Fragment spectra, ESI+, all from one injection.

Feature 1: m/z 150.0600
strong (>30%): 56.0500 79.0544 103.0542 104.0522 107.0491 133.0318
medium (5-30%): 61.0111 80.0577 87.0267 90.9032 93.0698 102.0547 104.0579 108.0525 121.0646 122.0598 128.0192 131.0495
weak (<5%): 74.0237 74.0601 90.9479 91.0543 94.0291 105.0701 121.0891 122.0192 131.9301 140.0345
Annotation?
Small ions: 102.0547 C4H8NO2+, 56.0500 C3H6N+. RT 28 s.

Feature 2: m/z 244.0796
strong (>30%): 70.0654 [C4H8N+] 84.0809 [C5H10N+] 86.0965 [C5H12N+] 129.1022 244.0797 [C8H15NNaO6+ precursor]
medium (5-30%): 84.0445 [C4H6NO+] 100.0761 [C5H10NO+] 101.1078 102.0374 116.0707 [C5H10NO2+] 129.0662 130.0866 [C6H12NO2+] 147.1126 158.0924 186.1130 197.1283 226.0698
weak (<5%): 72.0813 [C4H10N+] 83.0609 102.0553 130.0499 132.1025 [C6H14NO2+] 147.0767 175.1190 198.1325 222.0429 226.1552 228.1346
What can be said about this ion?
Best ion formula, uncertain: C8H15NNaO6+. A better scan would help confirm this. RT 30 s.
Ranked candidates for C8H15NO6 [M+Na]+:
- N-acetylglucosamine, CC(=O)NC1C(O)OC(CO)C(O)C1O (0.15)
- N-Acetyl-D-Mannosamine, CC(=O)NC(C=O)C(O)C(O)C(O)CO (0.04)
- something else (0.81)

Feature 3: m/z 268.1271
strong (>30%): 110.0713 [C5H8N3+] 120.0806 [C8H10N+] 155.0427 [C4H8N2NaO3+] 156.0770 [C6H10N3O2+] 268.1260 [C10H19N3NaO4+ precursor]
medium (5-30%): 60.0448 [C2H6NO+] 70.0654 [C4H8N+] 84.0808 [C5H10N+] 86.0967 [C5H12N+] 136.0755 [C8H10NO+] 138.0164 [C4H5NNaO3+] 169.0972 [C8H13N2O2+ (loss of C2H6NNaO2)] 182.0812 [C9H12NO3+ (loss of CH7N2NaO)]
weak (<5%): 56.9654 69.0448 72.0809 [C4H10N+] 157.0614 165.0545 223.1560
Which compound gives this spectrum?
C10H19N3NaO4+; most likely C10H19N3O4 as [M+Na]+. No structure assigned. Class: Carboxylic acids and derivatives. RT 31 s.

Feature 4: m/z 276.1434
strong (>30%): 84.0445 [C4H6NO+] 84.0809 [C5H10N+] 86.0965 [C5H12N+] 88.0394 [C3H6NO2+] 129.1022 132.1020 [C6H14NO2+] 138.0550 [C7H8NO2+] 159.0278 230.1387 [C11H20NO4+ (loss of CH2O2)] 258.1316 276.1430 [C12H22NO6+ precursor]
medium (5-30%): 97.0289 [C5H5O2+] 102.0555 [C4H8NO2+] 120.0814 [C8H10N+] 126.0547 [C6H8NO2+] 127.0397 [C6H7O3+] 128.1075 [C7H14NO+] 130.0503 [C5H8NO3+] 130.0860 [C6H12NO2+] 143.0580 144.0663 [C6H10NO3+] 144.1025 [C7H14NO2+] 147.1134 148.0606 [C5H10NO4+] 160.0315 164.1078 [C10H14NO+] 210.1124 [C11H16NO3+ (loss of CH6O3)] 212.1288 [C11H18NO3+ (loss of CH2O2 + H2O)]
What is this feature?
Best ion formula, uncertain: C12H22NO6+. A better scan would help confirm this. RT 24 s.

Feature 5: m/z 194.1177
strong (>30%): 135.0441 [C8H7O2+ (loss of C3H9N)] 166.0724 194.1178 [C11H16NO2+ precursor]
medium (5-30%): 58.0656 [C3H8N+] 70.0654 [C4H8N+] 125.0710 167.0563
weak (<5%): 56.9652 84.0810 [C5H10N+] 86.0969 90.9836 107.0494 110.0349 129.1023 136.0480 136.0759 [C8H10NO+ (loss of C3H6O)] 137.0788 149.0457 150.0545 153.0408 189.0078
Which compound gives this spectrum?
C11H16NO2+; most likely C11H15NO2 as [M+H]+. No structure assigned. RT 28 s.

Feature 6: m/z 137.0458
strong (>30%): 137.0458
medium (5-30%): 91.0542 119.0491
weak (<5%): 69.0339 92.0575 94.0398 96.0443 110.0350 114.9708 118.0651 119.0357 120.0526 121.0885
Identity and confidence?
Composition C5H5N4O+; not identified further. RT 30 s.

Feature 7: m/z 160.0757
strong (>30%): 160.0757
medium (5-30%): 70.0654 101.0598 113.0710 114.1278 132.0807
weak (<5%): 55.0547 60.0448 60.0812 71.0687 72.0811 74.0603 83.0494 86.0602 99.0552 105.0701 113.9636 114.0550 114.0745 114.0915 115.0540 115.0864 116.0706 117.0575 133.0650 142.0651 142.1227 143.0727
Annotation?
C10H10NO+; most likely C10H9NO as [M+H]+. No structure assigned. RT 25 s.

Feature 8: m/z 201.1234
strong (>30%): 72.0811 [C4H10N+] 86.0965 [C5H12N+] 156.1385 173.1285 [C8H17N2O2+ (loss of CO)]
medium (5-30%): 60.0448 [C2H6NO+] 70.0655 [C4H8N+] 74.0605 [C3H8NO+] 84.0445 [C4H6NO+] 84.0809 [C5H10N+] 87.0554 [C3H7N2O+] 102.0553 [C4H8NO2+ (loss of C5H9NO)] 128.1069 [C7H14NO+ (loss of C2H3NO2)] 129.1025 [C6H13N2O+ (loss of C3H4O2)] 138.0912 [C8H12NO+ (loss of CH5NO2)] 141.1022 [C7H13N2O+ (loss of C2H4O2)] 155.1172 [C8H15N2O+ (loss of CH2O2)] 156.1020 [C8H14NO2+ (loss of CH3NO)] 201.1238 [C9H17N2O3+ precursor]
weak (<5%): 69.0702 85.0285 87.0996 96.0807 98.0966 101.0708 114.0913 [C6H12NO+ (loss of C3H5NO2)] 155.9745 173.0914 184.0967
Which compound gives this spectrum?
C9H17N2O3+; most likely C9H16N2O3 as [M+H]+. No structure assigned. RT 29 s.
Ranked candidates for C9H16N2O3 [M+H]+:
- Cyclo-(Ile-Ser), CCC(C)C1NC(=O)C(CO)NC1=O (0.15)
- CC(C)CC1N=C(O)C(CO)N=C1O (0.15)
- something else (0.70)

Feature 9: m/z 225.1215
strong (>30%): 84.0446 [C4H6NO+] 86.0966 [C5H12N+] 112.0370 [C3H7NNaO2+] 225.1210 [C9H18N2NaO3+ precursor]
medium (5-30%): 56.9209 69.0703 [C5H9+] 70.0657 [C4H8N+] 84.0808 [C5H10N+] 110.0598 [C6H8NO+] 110.0711 129.0660 [C5H9N2O2+ (loss of C4H9NaO)]
Annotation?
Best ion formula, uncertain: C9H18N2NaO3+. Another ion of the same compound would help confirm this. RT 31 s.

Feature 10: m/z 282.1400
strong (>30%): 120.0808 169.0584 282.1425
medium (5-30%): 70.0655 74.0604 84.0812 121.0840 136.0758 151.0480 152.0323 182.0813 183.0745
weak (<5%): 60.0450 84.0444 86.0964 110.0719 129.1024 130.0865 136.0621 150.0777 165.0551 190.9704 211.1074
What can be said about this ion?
Small ions: 129.1024 C6H13N2O+, 74.0604 C3H8NO+, 70.0655 C4H8N+, 60.0450 C2H6NO+. Commonly read as 70.0655 (proline immonium), though other structures fit. RT 29 s.

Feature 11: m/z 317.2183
strong (>30%): 72.0810 [C4H10N+] 84.0809 [C5H10N+] 86.0965 [C5H12N+] 129.1023 [C6H13N2O+] 130.0864 [C6H12NO2+] 143.1180 [C7H15N2O+] 147.1129 [C6H15N2O2+] 317.2181 [C14H29N4O4+ precursor]
medium (5-30%): 70.0655 [C4H8N+] 84.0444 [C4H6NO+] 130.0500 [C5H8NO3+] 147.0763 [C5H11N2O3+] 148.0601 [C5H10NO4+] 155.0428 171.1132 [C8H15N2O2+] 204.1344 [C8H18N3O3+]
weak (<5%): 61.0666 69.0443 74.0603 85.0842 90.0548 [C3H8NO2+] 102.0549 [C4H8NO2+] 141.1024 [C7H13N2O+] 169.0968 [C8H13N2O2+] 185.0932 186.1237 [C8H16N3O2+] 205.0818
Best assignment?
[M+H]+ of C14H28N4O4; a weak lead is isoleucylglycyllysine, CCC(C)C(N)C(=O)NCC(=O)NC(CCCCN)C(=O)O or something close to it. RT 26 s.
Ranked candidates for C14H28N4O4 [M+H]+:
- leucylglycyllysine, CC(C)CC(N)C(=O)NCC(=O)NC(CCCCN)C(=O)O (0.09)
- isoleucylglycyllysine, CCC(C)C(N)C(=O)NCC(=O)NC(CCCCN)C(=O)O (0.07)
- glycylisoleucyllysine, CCC(C)C(NC(=O)CN)C(=O)NC(CCCCN)C(=O)O (0.04)
- something else (0.80)

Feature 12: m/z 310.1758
strong (>30%): 70.0654 [C4H8N+] 213.1234 [C10H17N2O3+ (loss of C5H7NO)] 310.1756 [C15H24N3O4+ precursor]
medium (5-30%): 84.0809 [C5H10N+] 98.0600 [C5H8NO+] 116.0707 [C5H10NO2+] 126.0550 [C6H8NO2+] 129.1023 [C6H13N2O+] 130.0866 [C6H12NO2+] 136.0757 [C8H10NO+] 147.1129 [C6H15N2O2+] 167.1179 [C9H15N2O+] 195.1128 [C10H15N2O2+] 214.1269
weak (<5%): 71.0689 84.0445 86.0965 110.0711 127.0582 130.0499 148.0599 274.0931 292.1298 293.1141
What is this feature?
Likely Pro-Pro-Pro, O=C(O)C1CCCN1C(=O)C1CCCN1C(=O)C1CCCN1 or a close isomer (C15H23N3O4, [M+H]+). RT 24 s.
Ranked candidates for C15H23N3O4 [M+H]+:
- Pro-Pro-Pro, O=C(O)C1CCCN1C(=O)C1CCCN1C(=O)C1CCCN1 (0.77)
- something else (0.23)

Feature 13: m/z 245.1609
strong (>30%): 70.0654 [C4H8N+] 116.0706 [C5H10NO2+] 158.0925 [C6H12N3O2+ (loss of C4H9NO)] 186.1124 [C9H16NO3+ (loss of CH5N3)] 200.1281 245.1611 [C10H21N4O3+ precursor]
medium (5-30%): 60.0561 71.0495 [C4H7O+] 72.0811 [C4H10N+] 84.0810 [C5H10N+] 86.0965 [C5H12N+] 88.0393 [C3H6NO2+] 100.0756 [C5H10NO+] 102.0373 112.0870 [C5H10N3+] 113.0712 [C5H9N2O+] 114.1026 [C5H12N3+] 115.0868 [C5H11N2O+] 129.1023 [C6H13N2O+] 130.0866 [C6H12NO2+] 131.0576 147.1129 [C6H15N2O2+ (loss of C4H6N2O)] 175.1192 [C6H15N4O2+ (loss of C4H6O)] 182.1171 185.1285 [C9H17N2O2+ (loss of CH4N2O)] 218.1394 228.1228 228.1349 [C10H18N3O3+ (loss of NH3)]
Annotation?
C10H21N4O3+; most likely C10H20N4O3 as [M+H]+. No structure assigned. RT 26 s.
Ranked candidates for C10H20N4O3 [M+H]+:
- C4:0 N-Acyl Arginine, CCCC(=O)NC(CCCNC(=N)N)C(=O)O (in silico) (0.07)
- CC(C)C(=O)NC(CCCNC(=N)N)C(=O)O (in silico) (0.04)
- something else (0.89)

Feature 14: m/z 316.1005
strong (>30%): 84.0809 [C5H10N+] 316.1005 [C11H19NNaO8+ precursor]
medium (5-30%): 70.0654 [C4H8N+] 72.0810 [C4H10N+] 86.0966 [C5H12N+] 121.0286 [C7H5O2+] 129.1023 130.0865 [C6H12NO2+] 143.1178 147.1128 151.0389 [C8H7O3+] 169.1340 179.0337 [C9H7O4+] 208.0575 [C8H11NNaO4+] 226.0691 [C8H13NNaO5+ (loss of C3H6O3)] 244.0795 [C8H15NNaO6+ (loss of C3H4O2)]
weak (<5%): 60.0449 [C2H6NO+] 84.0445 [C4H6NO+] 100.0759 [C5H10NO+] 141.1024 150.0560 159.0278 [C6H7O5+] 167.0335 [C8H7O4+] 196.0602 [C9H10NO4+] 204.0192 204.1342 214.0716 [C9H12NO5+] 298.0883 [C11H17NNaO7+ (loss of H2O)]
Which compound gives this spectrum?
Likely N-Acetylmuramic Acid, CC(=O)NC1C(O)OC(CO)C(O)C1OC(C)C(=O)O (C11H19NO8, [M+Na]+). RT 23 s.
Ranked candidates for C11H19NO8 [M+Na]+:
- N-Acetylmuramic Acid, CC(=O)NC1C(O)OC(CO)C(O)C1OC(C)C(=O)O (0.85)
- something else (0.15)

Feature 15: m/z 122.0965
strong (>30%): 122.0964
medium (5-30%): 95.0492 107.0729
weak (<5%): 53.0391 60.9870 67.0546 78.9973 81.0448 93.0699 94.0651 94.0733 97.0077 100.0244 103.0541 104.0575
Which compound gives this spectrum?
Composition C8H12N+; not identified further. RT 27 s.

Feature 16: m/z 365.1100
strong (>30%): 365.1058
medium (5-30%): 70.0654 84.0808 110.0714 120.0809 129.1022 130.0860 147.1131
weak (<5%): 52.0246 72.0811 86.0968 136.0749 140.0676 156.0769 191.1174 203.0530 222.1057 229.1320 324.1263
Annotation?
Tentative formulas, best first: C16H21N4O2S2+ 0.55; C15H17N4O7+ 0.11. Top candidate: [M+H]+ of C16H20N4O2S2. Assuming C16H21N4O2S2+: fragment formulas: 222.1057 C11H16N3S+, 203.0530 C12H11OS+, 191.1174 C11H15N2O+, 156.0769 C6H10N3O2+, 147.1131 C6H15N2O2+, 136.0749 C8H10NO+, 130.0860 C6H12NO2+, 129.1022 C6H13N2O+, 120.0809 C8H10N+, 110.0714 C5H8N3+, 86.0968 C5H12N+, 84.0808 C5H10N+, 72.0811 C4H10N+, 70.0654 C4H8N+. RT 28 s.

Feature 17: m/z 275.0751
strong (>30%): 159.0278 [C5H4N4NaO+]
medium (5-30%): 70.0655 [C4H8N+] 72.0811 [C4H10N+] 84.0446 [C4H6NO+] 84.0810 [C5H10N+] 86.0966 129.1022 130.0864 138.0550 [C7H8NO2+] 147.1129 175.1199 230.1387 258.1354
weak (<5%): 88.0394 98.0599 98.0966 112.0760 116.0701 120.0811 126.0550 [C6H8NO2+] 127.0391 129.0655 132.1020 140.0708 160.0317 164.1056 210.1120 275.0735 [C10H12N4NaO4+ precursor]
Which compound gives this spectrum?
Likely Deoxyinosine, O=c1[nH]cnc2c1ncn2C1CC(O)C(CO)O1 (C10H12N4O4, [M+Na]+). Class: Purine nucleosides. RT 26 s.
Ranked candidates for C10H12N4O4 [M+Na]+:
- Deoxyinosine, O=c1[nH]cnc2c1ncn2C1CC(O)C(CO)O1 (0.72)
- something else (0.28)

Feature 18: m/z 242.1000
strong (>30%): 242.0998 [C9H17NNaO5+ precursor]
medium (5-30%): 83.0605 86.0965 [C5H12N+] 112.0369 [C3H7NNaO2+] 153.0522 [C6H10NaO3+ (loss of C3H7NO2)] 196.1441 224.0892 [C9H15NNaO4+ (loss of H2O)]
weak (<5%): 72.0807 84.0445 [C4H6NO+] 84.0808 [C5H10N+] 128.0314 [C3H7NNaO3+] 129.0660 129.1022 132.1019 [C6H14NO2+] 171.0625 197.1284 197.1452 197.1651 224.0691 225.0927 225.1602
Identity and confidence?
Composition C9H17NNaO5+; not identified further. RT 32 s.

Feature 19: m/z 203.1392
strong (>30%): 84.0809 [C5H10N+] 86.0965 [C5H12N+] 126.0549 [C6H8NO2+ (loss of C3H11NO)]
medium (5-30%): 70.0655 [C4H8N+] 72.0811 [C4H10N+] 84.0445 [C4H6NO+] 88.0870 100.0758 [C5H10NO+] 112.1120 [C7H14N+ (loss of C2H5NO3)] 114.0913 [C6H12NO+ (loss of C3H7NO2)] 116.0706 [C5H10NO2+ (loss of C4H9NO)] 129.1023 [C6H13N2O+ (loss of C3H6O2)] 129.1385 [C7H17N2+ (loss of C2H2O3)] 130.0863 [C6H12NO2+ (loss of C3H7NO)] 138.0549 140.1071 [C8H14NO+ (loss of CH5NO2)] 144.0656 [C6H10NO3+ (loss of C3H9N)] 147.1125 [C6H15N2O2+ (loss of C3H4O)] 158.1290 185.1652
weak (<5%): 60.0448 [C2H6NO+] 87.0999 96.0444 98.0601 102.0915 [C5H12NO+] 127.0869 128.1071 158.1174 [C8H16NO2+ (loss of CH3NO)]
Annotation?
C9H19N2O3+; most likely C9H18N2O3 as [M+H]+. No structure assigned. Class: Carboxylic acids and derivatives. RT 24 s.

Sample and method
Organism or sample type: Rattus norvegicus
MS platform: Q Exactive
Material: cecum
Method: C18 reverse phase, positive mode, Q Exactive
Extract: 50% MeOH
Setting: site NY
Study: CMI - SEED - Cecum Metabolomics
